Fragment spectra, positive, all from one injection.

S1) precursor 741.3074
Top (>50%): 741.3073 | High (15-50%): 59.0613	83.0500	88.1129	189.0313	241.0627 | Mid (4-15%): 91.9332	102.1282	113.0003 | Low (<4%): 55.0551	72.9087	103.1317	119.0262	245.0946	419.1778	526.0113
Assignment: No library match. Formula: undetermined. By mass alone: 102.1282 C6H16N+, 88.1129 C5H14N+, 59.0613 C2H7N2+, 55.0551 C4H7+. RT = 5.4 min

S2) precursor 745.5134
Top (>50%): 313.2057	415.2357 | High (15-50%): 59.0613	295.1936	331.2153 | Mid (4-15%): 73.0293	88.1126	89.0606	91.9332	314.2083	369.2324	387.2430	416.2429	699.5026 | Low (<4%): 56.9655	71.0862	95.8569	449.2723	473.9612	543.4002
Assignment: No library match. Formula: undetermined. By mass alone: 89.0606 C4H9O2+, 73.0293 C3H5O2+, 59.0613 C2H7N2+. RT = 5.3 min

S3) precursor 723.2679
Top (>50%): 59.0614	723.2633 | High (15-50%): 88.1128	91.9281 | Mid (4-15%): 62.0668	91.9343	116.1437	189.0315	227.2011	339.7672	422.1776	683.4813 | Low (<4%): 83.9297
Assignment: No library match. Formula: undetermined. By mass alone: 116.1437 C7H18N+, 88.1128 C5H14N+, 59.0614 C2H7N2+. RT = 5.4 min

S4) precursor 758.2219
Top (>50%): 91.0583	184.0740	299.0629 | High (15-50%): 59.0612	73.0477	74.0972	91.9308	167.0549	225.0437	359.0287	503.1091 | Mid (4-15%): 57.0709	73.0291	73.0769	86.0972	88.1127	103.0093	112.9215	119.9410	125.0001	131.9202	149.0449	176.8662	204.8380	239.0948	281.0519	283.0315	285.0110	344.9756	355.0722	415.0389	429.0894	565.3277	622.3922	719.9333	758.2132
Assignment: Likely siloxane background ion. RT = 5.5 min

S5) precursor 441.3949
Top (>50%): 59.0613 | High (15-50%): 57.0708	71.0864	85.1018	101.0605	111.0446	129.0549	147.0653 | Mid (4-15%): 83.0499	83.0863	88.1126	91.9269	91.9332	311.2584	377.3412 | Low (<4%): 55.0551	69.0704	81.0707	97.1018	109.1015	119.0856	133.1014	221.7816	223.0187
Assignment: C27H53O4+; most likely C27H52O4 as [M+H]+. No structure assigned. Likely class: Fatty Acyls. RT = 5.3 min.
Peak assignments: 57.0708 C4H9+ | 71.0864 C5H11+ | 83.0499 C5H7O+ | 83.0863 C6H11+ | 85.1018 C6H13+ | 101.0605 C5H9O2+ | 111.0446 C6H7O2+ | 129.0549 C6H9O3+ | 147.0653 C6H11O4+ | 311.2584 C19H35O3+ | 377.3412 C25H45O2+ (C2H8O2 lost)
Ranked candidates for C27H52O4 [M+H]+: CCCCCCCCCCCCCOC(=O)CCCCC(=O)OCCCCCCCC (in silico) 14% | not listed 86%

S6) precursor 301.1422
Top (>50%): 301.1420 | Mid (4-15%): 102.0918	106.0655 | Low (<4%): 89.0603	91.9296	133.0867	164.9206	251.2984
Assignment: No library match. Formula: undetermined. By mass alone: 106.0655 C7H8N+, 89.0603 C4H9O2+. RT = 5.5 min

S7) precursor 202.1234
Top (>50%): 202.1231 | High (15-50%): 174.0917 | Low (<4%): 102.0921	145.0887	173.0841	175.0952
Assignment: Tentatively 6-ethoxy-2,4-dimethylquinoline, CCOc1ccc2nc(C)cc(C)c2c1 (C13H15NO, [M+H]+). RT = 5.5 min.
Peak assignments: 174.0917 C11H12NO+ (C2H4 lost) | 202.1231 C13H16NO+ (precursor)
Ranked candidates for C13H15NO [M+H]+: 6-ethoxy-2,4-dimethylquinoline, CCOc1ccc2nc(C)cc(C)c2c1 67% | not listed 33%

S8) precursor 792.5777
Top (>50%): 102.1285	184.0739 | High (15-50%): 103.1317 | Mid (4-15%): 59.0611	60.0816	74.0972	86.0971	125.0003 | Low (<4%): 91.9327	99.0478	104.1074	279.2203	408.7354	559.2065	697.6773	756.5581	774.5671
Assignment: Likely the lipid PC 34:1;O2 (C42H82NO10P, [M+H]+). RT = 5.4 min.
Peak assignments: 60.0816 C3H10N+ | 74.0972 C4H12N+ | 86.0971 C5H12N+ | 102.1285 C6H16N+ | 125.0003 C2H6O4P+ | 184.0739 C5H15NO4P+

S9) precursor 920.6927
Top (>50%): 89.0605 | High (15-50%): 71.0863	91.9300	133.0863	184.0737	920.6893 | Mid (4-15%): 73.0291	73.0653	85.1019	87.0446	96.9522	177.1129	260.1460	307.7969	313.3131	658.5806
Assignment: [M+NH4]+ of C46H94O16; a weak lead is CCCCCCCCCCCCCCCCOCCOCCOCCOCCOCCOCCOCCOCCOCCOCCOCCOCCOCCOCCOCCO or something close to it. RT = 5.4 min.
Peak assignments: 71.0863 C5H11+ | 73.0291 C3H5O2+ | 73.0653 C4H9O+ | 85.1019 C6H13+ | 87.0446 C4H7O2+ | 89.0605 C4H9O2+ | 133.0863 C6H13O3+ | 177.1129 C8H17O4+ | 184.0737 C9H12O4+• | 260.1460 C19H18N+ | 313.3131 C20H41O2+ | 920.6893 C46H98NO16+ (precursor)
Ranked candidates for C46H94O16 [M+NH4]+: CCCCCCCCCCCCCCCCOCCOCCOCCOCCOCCOCCOCCOCCOCCOCCOCCOCCOCCOCCOCCO 53% | not listed 47%

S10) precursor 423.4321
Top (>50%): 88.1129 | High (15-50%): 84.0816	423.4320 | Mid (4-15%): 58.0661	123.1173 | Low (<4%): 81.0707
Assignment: Likely N-(2,2,6,6-tetramethylpiperidin-4-yl)octadecanamide, CCCCCCCCCCCCCCCCCC(=O)NC1CC(C)(C)NC(C)(C)C1 or a close isomer (C27H54N2O, [M+H]+). RT = 5.4 min.
Peak assignments: 58.0661 C3H8N+ | 84.0816 C5H10N+ | 88.1129 C5H14N+ | 123.1173 C9H15+ | 423.4320 C27H55N2O+ (precursor)
Ranked candidates for C27H54N2O [M+H]+: N-(2,2,6,6-tetramethylpiperidin-4-yl)octadecanamide, CCCCCCCCCCCCCCCCCC(=O)NC1CC(C)(C)NC(C)(C)C1 74% | not listed 26%

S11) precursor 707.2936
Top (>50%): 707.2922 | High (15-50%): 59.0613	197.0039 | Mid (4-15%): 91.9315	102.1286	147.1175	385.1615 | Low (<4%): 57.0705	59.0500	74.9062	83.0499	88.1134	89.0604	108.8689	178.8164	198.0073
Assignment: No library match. Formula: undetermined. By mass alone: 147.1175 C11H15+, 102.1286 C6H16N+, 59.0613 C2H7N2+, 59.0500 C3H7O+. RT = 5.4 min

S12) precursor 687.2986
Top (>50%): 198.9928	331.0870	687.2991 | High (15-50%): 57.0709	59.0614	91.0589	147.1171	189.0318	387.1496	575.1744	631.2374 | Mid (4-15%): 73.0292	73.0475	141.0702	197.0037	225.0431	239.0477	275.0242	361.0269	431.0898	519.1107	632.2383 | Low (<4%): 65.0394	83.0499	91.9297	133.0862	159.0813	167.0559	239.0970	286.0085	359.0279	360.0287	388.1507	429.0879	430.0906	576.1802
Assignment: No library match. Formula: undetermined. Precursor loses C4H8 to 631.2374. By mass alone: 141.0702 C11H9+, 73.0292 C3H5O2+, 59.0614 C2H7N2+, 57.0709 C4H9+. RT = 5.5 min

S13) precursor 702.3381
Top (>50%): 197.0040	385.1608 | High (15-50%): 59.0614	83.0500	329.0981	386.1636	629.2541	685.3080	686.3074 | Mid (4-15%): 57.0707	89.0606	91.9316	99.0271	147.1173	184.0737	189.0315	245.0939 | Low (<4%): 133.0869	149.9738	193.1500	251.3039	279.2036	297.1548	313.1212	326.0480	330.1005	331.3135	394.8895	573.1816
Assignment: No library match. Ranked ion formulas (unconfirmed): C40H52N3O4S2+ 0.75; C39H48N3O9+ 0.18. Assuming C40H52N3O4S2+: peaks explained: 686.3074 C39H48N3O4S2+, 629.2541 C36H41N2O4S2+, 245.0939 C13H13N2O3+, 197.0040 C7H5N2O3S+, 189.0315 C9H5N2O3+, 184.0737 C7H10N3O3+, 147.1173 C11H15+, 99.0271 C5H7S+, 83.0500 C5H7O+, 59.0614 C2H7N2+, 57.0707 C4H9+. RT = 5.4 min

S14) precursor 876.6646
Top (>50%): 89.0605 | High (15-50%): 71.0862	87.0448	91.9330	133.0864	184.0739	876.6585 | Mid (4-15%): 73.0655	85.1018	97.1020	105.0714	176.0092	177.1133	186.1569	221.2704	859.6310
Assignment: Likely CCCCCCCCCCCCCCCCOCCOCCOCCOCCOCCOCCOCCOCCOCCOCCOCCOCCOCCOCCO or a close isomer (C44H90O15, [M+NH4]+). RT = 5.5 min.
Peak assignments: 71.0862 C5H11+ | 73.0655 C4H9O+ | 85.1018 C6H13+ | 87.0448 C4H7O2+ | 89.0605 C4H9O2+ | 97.1020 C7H13+ | 105.0714 C8H9+ | 133.0864 C6H13O3+ | 177.1133 C8H17O4+ | 184.0739 C9H12O4+• | 876.6585 C44H94NO15+ (precursor)
Ranked candidates for C44H90O15 [M+NH4]+: CCCCCCCCCCCCCCCCOCCOCCOCCOCCOCCOCCOCCOCCOCCOCCOCCOCCOCCOCCO 72% | not listed 28%

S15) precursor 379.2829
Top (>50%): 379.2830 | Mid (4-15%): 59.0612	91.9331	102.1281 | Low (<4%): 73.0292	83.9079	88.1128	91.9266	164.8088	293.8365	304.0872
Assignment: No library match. Formula: undetermined. By mass alone: 102.1281 C6H16N+, 88.1128 C5H14N+, 73.0292 C3H5O2+, 59.0612 C2H7N2+. RT = 5.4 min

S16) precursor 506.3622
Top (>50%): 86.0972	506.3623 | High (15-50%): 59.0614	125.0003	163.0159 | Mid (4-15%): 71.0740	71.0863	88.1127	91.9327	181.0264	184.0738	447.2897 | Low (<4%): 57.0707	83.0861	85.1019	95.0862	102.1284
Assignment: Best ion formula, uncertain: C26H53NO6P+. This scan alone may not settle the call. RT = 5.3 min.
Peak assignments: 57.0707 C4H9+ | 71.0863 C5H11+ | 85.1019 C6H13+ | 86.0972 C5H12N+ | 88.1127 C5H14N+ | 95.0862 C7H11+ | 102.1284 C6H16N+ | 125.0003 C2H6O4P+ | 163.0159 C5H8O4P+ | 181.0264 C5H10O5P+ | 184.0738 C5H15NO4P+ | 447.2897 C23H44O6P+ (C3H9N lost) | 506.3623 C26H53NO6P+ (precursor)

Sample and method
Species: Homo sapiens
MS platform: Q-Exactive
Preparation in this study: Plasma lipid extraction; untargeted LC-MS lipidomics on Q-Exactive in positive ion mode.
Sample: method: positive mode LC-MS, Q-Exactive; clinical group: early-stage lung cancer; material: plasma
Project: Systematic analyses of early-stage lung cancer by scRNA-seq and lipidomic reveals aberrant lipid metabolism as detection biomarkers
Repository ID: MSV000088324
